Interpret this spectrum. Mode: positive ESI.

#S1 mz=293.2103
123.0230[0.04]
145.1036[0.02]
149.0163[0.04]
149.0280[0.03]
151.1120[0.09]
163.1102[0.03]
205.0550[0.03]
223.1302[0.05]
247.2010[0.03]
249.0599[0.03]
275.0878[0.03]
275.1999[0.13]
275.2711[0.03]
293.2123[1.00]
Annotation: Tentative composition C18H29O3+. Elutes at 1391 s.

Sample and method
Species: Aspergillus sydowii
Mass spectrometer: TripleTOF 5600
Treatment: 5.13 M NaCl
Material: culture supernatant
Strain: EXF-12860
Time: 4 days
Method: TripleTOF 5600+ positive, Phenyl-Hexyl nanoLC
Data set: Untargeted Metabolomics of cell-free extracts from Aspergillus sydowii grown under low- and high-salt conditions
Accession: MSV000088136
